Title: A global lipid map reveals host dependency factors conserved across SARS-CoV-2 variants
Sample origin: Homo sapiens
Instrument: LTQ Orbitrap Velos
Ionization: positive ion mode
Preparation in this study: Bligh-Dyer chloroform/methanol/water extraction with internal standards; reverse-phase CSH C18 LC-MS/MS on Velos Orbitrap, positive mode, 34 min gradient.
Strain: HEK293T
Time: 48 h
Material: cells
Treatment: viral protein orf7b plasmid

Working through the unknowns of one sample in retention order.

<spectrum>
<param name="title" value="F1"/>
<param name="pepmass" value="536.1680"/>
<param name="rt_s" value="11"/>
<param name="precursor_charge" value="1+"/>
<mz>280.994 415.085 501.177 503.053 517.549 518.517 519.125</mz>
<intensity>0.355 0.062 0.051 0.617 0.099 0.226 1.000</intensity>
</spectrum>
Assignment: Likely siloxane background ion. A better scan would help confirm this. Confidence 0.87.

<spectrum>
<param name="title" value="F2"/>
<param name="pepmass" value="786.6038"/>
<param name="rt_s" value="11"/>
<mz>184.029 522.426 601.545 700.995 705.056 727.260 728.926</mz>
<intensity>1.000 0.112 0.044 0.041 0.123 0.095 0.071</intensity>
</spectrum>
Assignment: Ion formula probably C44H85NO8P+. Likely class: Glycerophospholipids. Confidence 0.76.
Fragment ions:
m/z 184.029 C8H9O3P+•

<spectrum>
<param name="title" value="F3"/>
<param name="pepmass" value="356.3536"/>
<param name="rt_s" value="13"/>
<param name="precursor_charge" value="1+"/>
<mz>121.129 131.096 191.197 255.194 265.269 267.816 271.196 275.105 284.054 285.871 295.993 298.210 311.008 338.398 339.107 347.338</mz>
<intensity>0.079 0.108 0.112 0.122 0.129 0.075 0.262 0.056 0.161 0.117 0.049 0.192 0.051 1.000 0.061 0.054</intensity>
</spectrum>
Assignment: Ion formula probably C22H46NO2+. Some main peaks are unassigned, so the spectrum may be mixed.

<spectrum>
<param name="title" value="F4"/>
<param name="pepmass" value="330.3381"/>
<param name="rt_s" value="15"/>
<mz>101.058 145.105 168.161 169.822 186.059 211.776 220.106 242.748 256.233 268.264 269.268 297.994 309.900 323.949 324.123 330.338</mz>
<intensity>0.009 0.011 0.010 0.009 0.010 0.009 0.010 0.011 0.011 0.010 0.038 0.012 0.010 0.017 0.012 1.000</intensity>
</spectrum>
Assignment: Ion formula probably C20H44NO2+. A better scan would help confirm this.

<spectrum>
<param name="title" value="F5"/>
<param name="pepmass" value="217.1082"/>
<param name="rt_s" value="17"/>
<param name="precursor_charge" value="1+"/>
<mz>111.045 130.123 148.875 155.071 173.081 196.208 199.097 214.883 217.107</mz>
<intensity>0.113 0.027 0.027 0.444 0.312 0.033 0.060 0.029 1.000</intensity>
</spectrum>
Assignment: Losses from the precursor: H2O to 199.097. Tentative formulas, best first: C10H17O5+, score 0.78. If right, neutral C10H16O5, [M+H]+. Assuming C10H17O5+: assigned ions: 199.097 C10H15O4+, 173.081 C8H13O4+, 155.071 C8H11O3+, 111.045 C6H7O2+. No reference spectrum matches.

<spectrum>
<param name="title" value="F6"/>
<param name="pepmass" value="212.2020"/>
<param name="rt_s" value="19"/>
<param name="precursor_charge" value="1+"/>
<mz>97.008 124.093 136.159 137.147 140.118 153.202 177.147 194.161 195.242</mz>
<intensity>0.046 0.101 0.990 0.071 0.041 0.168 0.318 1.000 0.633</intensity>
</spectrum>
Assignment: Ion formula probably C13H26NO+. A better scan would help confirm this. Some main peaks are unassigned, so the spectrum may be mixed.

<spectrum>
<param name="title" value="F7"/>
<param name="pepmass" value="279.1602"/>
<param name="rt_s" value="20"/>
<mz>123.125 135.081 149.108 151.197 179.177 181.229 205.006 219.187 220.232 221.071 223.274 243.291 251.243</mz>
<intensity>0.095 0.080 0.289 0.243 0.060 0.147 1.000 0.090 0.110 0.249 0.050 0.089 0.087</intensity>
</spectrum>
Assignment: Ion formula probably C16H23O4+. A better scan would help confirm this. Some main peaks are unassigned, so the spectrum may be mixed.

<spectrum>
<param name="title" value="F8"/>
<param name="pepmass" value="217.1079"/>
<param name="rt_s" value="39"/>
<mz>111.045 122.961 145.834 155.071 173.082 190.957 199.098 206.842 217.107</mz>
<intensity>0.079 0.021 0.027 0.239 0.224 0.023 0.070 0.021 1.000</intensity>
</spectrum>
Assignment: Ion formula probably C10H17O5+. The call may need more than this one scan. Confidence 0.79.
Fragment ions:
m/z 217.107 C10H17O5+ (precursor)
m/z 199.098 C10H15O4+ (H2O lost)
m/z 173.082 C8H13O4+ (C2H4O lost)
m/z 155.071 C8H11O3+ (C2H6O2 lost)
m/z 111.045 C6H7O2+ (C4H10O3 lost)
Structure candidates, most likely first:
bis(2-hydroxyethyl) hexanedioate, O=C(CCCCC(=O)OCCO)OCCO as [M+H-H2O]+ 0.10
Lactone G (AA-DEG), O=C1CCCCC(=O)OCCOCCO1 as [M+H]+ 0.10
6-[2-(2-hydroxyethoxy)ethoxy]-6-oxohexanoic acid, O=C(O)CCCCC(=O)OCCOCCO as [M+H-H2O]+ 0.07
something else 0.73
